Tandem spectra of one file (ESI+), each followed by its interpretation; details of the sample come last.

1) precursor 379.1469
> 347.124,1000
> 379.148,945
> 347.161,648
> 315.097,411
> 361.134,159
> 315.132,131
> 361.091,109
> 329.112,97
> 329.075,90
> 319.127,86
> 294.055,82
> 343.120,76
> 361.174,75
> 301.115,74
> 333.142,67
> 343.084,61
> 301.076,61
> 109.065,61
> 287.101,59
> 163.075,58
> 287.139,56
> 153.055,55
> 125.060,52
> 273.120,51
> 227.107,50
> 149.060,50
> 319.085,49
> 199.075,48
Mass differences fit CH2O2 + H2O to 315.132. Ranked ion formulas (unconfirmed): C19H24FN2O3S+, score 0.16. It comes off at 3.1 min.

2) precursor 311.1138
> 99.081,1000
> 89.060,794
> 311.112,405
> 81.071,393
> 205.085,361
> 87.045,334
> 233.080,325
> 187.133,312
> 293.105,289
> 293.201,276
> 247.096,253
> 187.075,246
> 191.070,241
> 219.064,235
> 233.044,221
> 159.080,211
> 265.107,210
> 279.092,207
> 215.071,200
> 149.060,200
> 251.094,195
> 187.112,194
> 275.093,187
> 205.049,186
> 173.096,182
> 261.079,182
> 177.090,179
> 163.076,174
Likely formula C15H18O7 ([M+H]+, ion C15H19O7+). (p = 0.89). It comes off at 3.2 min.
Fragment ions: 311.112 = precursor; 293.105 = C15H17O6+; 275.093 = C15H15O5+; 265.107 = C14H17O5+; 247.096 = C14H15O4+; 233.044 = C12H9O5+; 215.071 = C13H11O3+; 205.085 = C12H13O3+; 205.049 = C11H9O4+; 187.112 = C13H15O+; 187.075 = C12H11O2+; 173.096 = C12H13O+; 163.076 = C10H11O2+; 159.080 = C11H11O+; 149.060 = C9H9O2+; 99.081 = C6H11O+; 89.060 = C4H9O2+; 87.045 = C4H7O2+; 81.071 = C6H9+

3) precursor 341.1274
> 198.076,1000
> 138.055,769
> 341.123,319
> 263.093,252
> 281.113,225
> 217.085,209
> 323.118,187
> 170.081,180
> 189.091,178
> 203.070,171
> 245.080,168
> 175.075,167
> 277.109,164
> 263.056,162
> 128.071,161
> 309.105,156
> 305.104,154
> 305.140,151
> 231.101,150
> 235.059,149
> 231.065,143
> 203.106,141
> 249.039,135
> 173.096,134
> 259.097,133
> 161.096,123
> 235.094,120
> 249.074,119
Mass differences fit H2O to 323.118. It comes off at 3.2 min.

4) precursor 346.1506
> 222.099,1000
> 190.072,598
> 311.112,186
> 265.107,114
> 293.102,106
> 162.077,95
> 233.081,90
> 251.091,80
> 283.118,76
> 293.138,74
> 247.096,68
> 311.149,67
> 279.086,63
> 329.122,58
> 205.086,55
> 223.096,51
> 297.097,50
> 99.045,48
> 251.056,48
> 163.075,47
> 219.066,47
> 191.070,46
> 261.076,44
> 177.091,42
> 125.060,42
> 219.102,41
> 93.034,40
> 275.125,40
Best ion formula, uncertain: C15H24NO8+. Another ion of the same compound would help confirm this. (p = 0.77). It comes off at 3.2 min.
Fragment ions: 329.122 = C15H21O8+; 311.112 = C15H19O7+; 297.097 = C14H17O7+; 293.102 = C15H17O6+; 283.118 = C14H19O6+; 279.086 = C14H15O6+; 265.107 = C14H17O5+; 261.076 = C14H13O5+; 251.091 = C13H15O5+; 251.056 = C12H11O6+; 247.096 = C14H15O4+; 233.081 = C13H13O4+; 222.099 = C8H16NO6+; 219.102 = C13H15O3+; 219.066 = C12H11O4+; 205.086 = C12H13O3+; 190.072 = C7H12NO5+; 177.091 = C11H13O2+; 163.075 = C10H11O2+; 162.077 = C6H12NO4+; 125.060 = C7H9O2+; 99.045 = C5H7O2+; 93.034 = C6H5O+

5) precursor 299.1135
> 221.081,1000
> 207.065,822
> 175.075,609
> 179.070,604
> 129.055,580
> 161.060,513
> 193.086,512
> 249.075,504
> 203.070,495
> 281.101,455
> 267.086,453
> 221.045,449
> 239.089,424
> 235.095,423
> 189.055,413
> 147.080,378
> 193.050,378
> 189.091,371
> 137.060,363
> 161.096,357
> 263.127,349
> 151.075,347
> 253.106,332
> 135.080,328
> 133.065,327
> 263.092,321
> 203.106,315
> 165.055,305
Likely formula C14H18O7 ([M+H]+, ion C14H19O7+). (p = 0.87). It comes off at 3.2 min.
Fragment ions: 267.086 = C13H15O6+; 263.092 = C14H15O5+; 249.075 = C13H13O5+; 221.081 = C12H13O4+; 221.045 = C11H9O5+; 207.065 = C11H11O4+; 203.106 = C13H15O2+; 203.070 = C12H11O3+; 193.086 = C11H13O3+; 193.050 = C10H9O4+; 189.091 = C12H13O2+; 189.055 = C11H9O3+; 179.070 = C10H11O3+; 175.075 = C11H11O2+; 165.055 = C9H9O3+; 161.096 = C11H13O+; 161.060 = C10H9O2+; 151.075 = C9H11O2+; 147.080 = C10H11O+; 137.060 = C8H9O2+; 135.080 = C9H11O+; 133.065 = C9H9O+; 129.055 = C6H9O3+

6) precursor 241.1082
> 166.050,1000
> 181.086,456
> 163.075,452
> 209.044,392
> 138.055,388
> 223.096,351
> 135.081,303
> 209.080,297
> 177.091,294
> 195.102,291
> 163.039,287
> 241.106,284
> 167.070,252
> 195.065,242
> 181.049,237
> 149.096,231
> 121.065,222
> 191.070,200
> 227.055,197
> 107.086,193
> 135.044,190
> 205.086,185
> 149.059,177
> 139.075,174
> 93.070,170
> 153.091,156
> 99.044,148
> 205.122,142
Best ion formula, uncertain: C12H17O5+. (p = 0.77). It comes off at 3.2 min.
Fragment ions: 241.106 = precursor; 223.096 = C12H15O4+; 205.086 = C12H13O3+; 195.102 = C11H15O3+; 195.065 = C10H11O4+; 191.070 = C11H11O3+; 181.086 = C10H13O3+; 181.049 = C9H9O4+; 177.091 = C11H13O2+; 167.070 = C9H11O3+; 163.075 = C10H11O2+; 163.039 = C9H7O3+; 153.091 = C9H13O2+; 149.096 = C10H13O+; 149.059 = C9H9O2+; 139.075 = C8H11O2+; 135.081 = C9H11O+; 135.044 = C8H7O2+; 121.065 = C8H9O+; 107.086 = C8H11+; 99.044 = C5H7O2+; 93.070 = C7H9+

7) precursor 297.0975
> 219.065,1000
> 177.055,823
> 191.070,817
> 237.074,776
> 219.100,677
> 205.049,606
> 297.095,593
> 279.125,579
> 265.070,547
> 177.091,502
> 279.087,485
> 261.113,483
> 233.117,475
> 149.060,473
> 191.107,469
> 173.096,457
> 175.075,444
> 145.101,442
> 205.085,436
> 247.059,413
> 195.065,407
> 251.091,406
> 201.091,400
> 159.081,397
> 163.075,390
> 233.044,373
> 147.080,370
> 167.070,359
Mass differences fit H2O to 279.087. Ranked ion formulas (unconfirmed): C14H17O7+, score 0.84; C15H13N4O3+, score 0.15. Top candidate: [M+H]+ of C14H16O7. If C14H17O7+: assigned ions: 279.087 C14H15O6+, 251.091 C13H15O5+, 233.044 C12H9O5+, 219.065 C12H11O4+, 205.049 C11H9O4+, 201.091 C13H13O2+, 191.107 C12H15O2+, 191.070 C11H11O3+, 177.091 C11H13O2+, 177.055 C10H9O3+, 175.075 C11H11O2+, 173.096 C12H13O+, 167.070 C9H11O3+, 163.075 C10H11O2+, 159.081 C11H11O+, 149.060 C9H9O2+, 147.080 C10H11O+, 145.101 C11H13+. It comes off at 3.2 min.

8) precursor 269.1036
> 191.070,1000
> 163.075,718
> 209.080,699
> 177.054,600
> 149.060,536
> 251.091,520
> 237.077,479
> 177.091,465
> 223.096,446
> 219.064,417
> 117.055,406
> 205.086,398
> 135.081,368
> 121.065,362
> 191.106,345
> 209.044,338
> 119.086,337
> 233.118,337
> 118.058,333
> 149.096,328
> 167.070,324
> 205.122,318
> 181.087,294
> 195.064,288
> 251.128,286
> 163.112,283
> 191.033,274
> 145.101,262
Mass differences fit CH4O to 237.077. Ranked ion formulas (unconfirmed): C13H17O6+, score 0.70. Top candidate: [M+H]+ of C13H16O6. If C13H17O6+: fragments: 251.091 C13H15O5+, 237.077 C12H13O5+, 223.096 C12H15O4+, 209.080 C11H13O4+, 205.086 C12H13O3+, 191.106 C12H15O2+, 191.070 C11H11O3+, 181.087 C10H13O3+, 177.091 C11H13O2+, 177.054 C10H9O3+, 167.070 C9H11O3+, 163.112 C11H15O+, 163.075 C10H11O2+, 149.096 C10H13O+, 149.060 C9H9O2+, 145.101 C11H13+, 135.081 C9H11O+, 121.065 C8H9O+, 119.086 C9H11+, 117.055 C5H9O3+. It comes off at 3.2 min.

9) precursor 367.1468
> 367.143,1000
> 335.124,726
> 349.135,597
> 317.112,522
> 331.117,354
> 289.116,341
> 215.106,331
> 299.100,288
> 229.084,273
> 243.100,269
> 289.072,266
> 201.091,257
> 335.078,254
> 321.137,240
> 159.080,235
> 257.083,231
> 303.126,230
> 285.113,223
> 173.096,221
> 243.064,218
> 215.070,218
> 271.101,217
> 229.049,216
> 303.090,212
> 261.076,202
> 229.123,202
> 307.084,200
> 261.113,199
Unknown. It comes off at 3.2 min.

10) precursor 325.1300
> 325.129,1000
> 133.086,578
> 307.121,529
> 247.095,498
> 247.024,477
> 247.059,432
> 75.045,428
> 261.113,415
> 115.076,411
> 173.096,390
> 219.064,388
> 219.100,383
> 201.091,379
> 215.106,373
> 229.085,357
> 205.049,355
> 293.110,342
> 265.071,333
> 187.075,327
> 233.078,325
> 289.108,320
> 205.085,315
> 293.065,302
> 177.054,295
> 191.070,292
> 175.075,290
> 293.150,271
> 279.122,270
Best ion formula, uncertain: C16H21O7+. (p = 0.79). It comes off at 3.3 min.
Fragment ions: 325.129 = precursor; 289.108 = C16H17O5+; 279.122 = C15H19O5+; 265.071 = C13H13O6+; 261.113 = C15H17O4+; 215.106 = C14H15O2+; 205.049 = C11H9O4+; 201.091 = C13H13O2+; 187.075 = C12H11O2+; 177.054 = C10H9O3+; 173.096 = C12H13O+; 133.086 = C6H13O3+; 115.076 = C6H11O2+; 75.045 = C3H7O2+

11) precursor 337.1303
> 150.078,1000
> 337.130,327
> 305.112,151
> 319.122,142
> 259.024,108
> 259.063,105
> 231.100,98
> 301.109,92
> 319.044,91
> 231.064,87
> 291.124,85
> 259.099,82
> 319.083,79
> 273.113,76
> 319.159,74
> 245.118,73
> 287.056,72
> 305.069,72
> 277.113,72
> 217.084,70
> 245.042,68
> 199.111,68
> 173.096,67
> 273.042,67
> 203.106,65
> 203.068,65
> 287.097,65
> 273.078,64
Best ion formula, uncertain: C17H21O7+. Some main peaks are unassigned, so the spectrum may be mixed. It comes off at 3.3 min.

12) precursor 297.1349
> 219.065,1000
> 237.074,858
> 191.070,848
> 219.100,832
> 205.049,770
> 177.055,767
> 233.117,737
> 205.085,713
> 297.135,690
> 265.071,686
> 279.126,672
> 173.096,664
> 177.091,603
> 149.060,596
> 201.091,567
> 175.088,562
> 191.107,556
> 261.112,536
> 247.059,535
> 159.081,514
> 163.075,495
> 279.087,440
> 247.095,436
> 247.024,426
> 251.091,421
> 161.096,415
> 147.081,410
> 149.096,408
Likely formula C15H20O6 ([M+H]+, ion C15H21O6+). (p = 0.78). It comes off at 3.3 min.
Fragment ions: 297.135 = precursor; 261.112 = C15H17O4+; 251.091 = C13H15O5+; 233.117 = C14H17O3+; 219.065 = C12H11O4+; 201.091 = C13H13O2+; 191.107 = C12H15O2+; 191.070 = C11H11O3+; 177.091 = C11H13O2+; 177.055 = C10H9O3+; 173.096 = C12H13O+; 163.075 = C10H11O2+; 161.096 = C11H13O+; 159.081 = C11H11O+; 149.096 = C10H13O+; 149.060 = C9H9O2+; 147.081 = C10H11O+

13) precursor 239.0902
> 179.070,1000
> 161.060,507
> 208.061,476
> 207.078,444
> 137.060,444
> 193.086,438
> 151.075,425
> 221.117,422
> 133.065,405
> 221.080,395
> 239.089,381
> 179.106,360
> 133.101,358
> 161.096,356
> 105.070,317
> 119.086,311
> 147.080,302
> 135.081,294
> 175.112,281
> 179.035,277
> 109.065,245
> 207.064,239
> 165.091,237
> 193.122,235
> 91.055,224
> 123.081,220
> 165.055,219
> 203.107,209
Composition C12H15O5+; not identified further. A better scan would help confirm this. (p = 0.91). It comes off at 3.3 min.
Fragment ions: 221.080 = C12H13O4+; 193.086 = C11H13O3+; 179.070 = C10H11O3+; 179.035 = C9H7O4+; 165.091 = C10H13O2+; 165.055 = C9H9O3+; 161.096 = C11H13O+; 161.060 = C10H9O2+; 151.075 = C9H11O2+; 147.080 = C10H11O+; 137.060 = C8H9O2+; 135.081 = C9H11O+; 133.101 = C10H13+; 133.065 = C9H9O+; 123.081 = C8H11O+; 119.086 = C9H11+; 109.065 = C7H9O+; 105.070 = C8H9+; 91.055 = C7H7+

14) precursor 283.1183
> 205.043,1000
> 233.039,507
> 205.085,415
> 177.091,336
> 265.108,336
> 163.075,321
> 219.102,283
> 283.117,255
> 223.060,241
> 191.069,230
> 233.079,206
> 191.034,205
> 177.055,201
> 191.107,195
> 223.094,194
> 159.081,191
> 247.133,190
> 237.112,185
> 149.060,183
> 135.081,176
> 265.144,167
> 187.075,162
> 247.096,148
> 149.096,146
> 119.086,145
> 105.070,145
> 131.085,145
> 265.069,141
Composition C14H19O6+; not identified further. (p = 0.99). It comes off at 3.3 min.
Fragment ions: 283.117 = precursor; 265.108 = C14H17O5+; 237.112 = C13H17O4+; 223.060 = C11H11O5+; 219.102 = C13H15O3+; 191.107 = C12H15O2+; 187.075 = C12H11O2+; 177.091 = C11H13O2+; 177.055 = C10H9O3+; 163.075 = C10H11O2+; 159.081 = C11H11O+; 149.096 = C10H13O+; 149.060 = C9H9O2+; 135.081 = C9H11O+; 131.085 = C10H11+; 119.086 = C9H11+; 105.070 = C8H9+

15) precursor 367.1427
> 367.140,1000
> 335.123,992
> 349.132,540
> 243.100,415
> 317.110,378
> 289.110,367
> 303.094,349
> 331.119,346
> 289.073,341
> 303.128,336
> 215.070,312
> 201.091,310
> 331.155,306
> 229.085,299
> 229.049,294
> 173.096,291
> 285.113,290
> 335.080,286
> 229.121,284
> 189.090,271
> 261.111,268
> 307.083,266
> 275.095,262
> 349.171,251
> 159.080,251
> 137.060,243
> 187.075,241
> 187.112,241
Mass differences fit H2O to 349.132, CH2O2 + H2O to 303.128. It comes off at 3.3 min.

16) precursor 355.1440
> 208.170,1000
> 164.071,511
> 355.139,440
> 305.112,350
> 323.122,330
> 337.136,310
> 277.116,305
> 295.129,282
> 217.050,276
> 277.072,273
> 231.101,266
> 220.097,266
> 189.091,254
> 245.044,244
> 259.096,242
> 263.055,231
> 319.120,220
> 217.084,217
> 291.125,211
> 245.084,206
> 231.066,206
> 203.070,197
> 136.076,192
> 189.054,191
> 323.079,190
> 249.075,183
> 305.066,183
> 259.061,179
Reads as metal adduct ion. (p = 0.52). It comes off at 3.4 min.

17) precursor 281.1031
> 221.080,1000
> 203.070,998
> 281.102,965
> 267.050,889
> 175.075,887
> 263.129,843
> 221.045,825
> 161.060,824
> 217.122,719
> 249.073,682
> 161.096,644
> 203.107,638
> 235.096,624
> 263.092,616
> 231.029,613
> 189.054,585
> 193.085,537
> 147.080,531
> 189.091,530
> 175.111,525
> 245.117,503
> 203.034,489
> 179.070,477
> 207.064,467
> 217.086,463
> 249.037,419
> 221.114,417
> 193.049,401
Composition C14H17O6+; not identified further. (p = 0.94). It comes off at 3.4 min.
Fragment ions: 281.102 = precursor; 263.092 = C14H15O5+; 221.045 = C11H9O5+; 217.086 = C13H13O3+; 203.107 = C13H15O2+; 203.070 = C12H11O3+; 203.034 = C11H7O4+; 193.085 = C11H13O3+; 193.049 = C10H9O4+; 189.091 = C12H13O2+; 175.111 = C12H15O+; 175.075 = C11H11O2+; 161.096 = C11H13O+; 161.060 = C10H9O2+; 147.080 = C10H11O+

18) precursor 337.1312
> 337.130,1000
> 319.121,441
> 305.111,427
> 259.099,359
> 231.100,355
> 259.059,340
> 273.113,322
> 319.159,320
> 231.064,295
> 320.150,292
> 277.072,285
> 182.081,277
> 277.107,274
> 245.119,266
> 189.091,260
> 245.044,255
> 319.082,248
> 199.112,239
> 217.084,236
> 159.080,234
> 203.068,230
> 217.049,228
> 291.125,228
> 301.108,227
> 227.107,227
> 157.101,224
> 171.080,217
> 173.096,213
Best ion formula, uncertain: C17H21O7+. It comes off at 3.4 min.

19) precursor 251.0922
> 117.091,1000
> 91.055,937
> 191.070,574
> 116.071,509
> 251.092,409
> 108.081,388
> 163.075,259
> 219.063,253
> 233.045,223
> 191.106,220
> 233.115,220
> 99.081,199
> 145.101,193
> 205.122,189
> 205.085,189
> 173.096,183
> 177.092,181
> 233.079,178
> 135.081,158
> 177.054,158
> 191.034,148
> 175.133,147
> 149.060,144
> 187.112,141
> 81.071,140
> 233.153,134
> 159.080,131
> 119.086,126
Best ion formula, uncertain: C13H15O5+. (p = 0.79). It comes off at 3.4 min.
Fragment ions: 251.092 = precursor; 191.070 = C11H11O3+; 191.034 = C10H7O4+; 177.092 = C11H13O2+; 177.054 = C10H9O3+; 173.096 = C12H13O+; 163.075 = C10H11O2+; 159.080 = C11H11O+; 149.060 = C9H9O2+; 145.101 = C11H13+; 135.081 = C9H11O+; 119.086 = C9H11+; 99.081 = C6H11O+; 91.055 = C7H7+; 81.071 = C6H9+

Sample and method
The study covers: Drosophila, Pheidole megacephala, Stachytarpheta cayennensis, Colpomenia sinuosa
Mass spectrometer: Q Exactive
Method: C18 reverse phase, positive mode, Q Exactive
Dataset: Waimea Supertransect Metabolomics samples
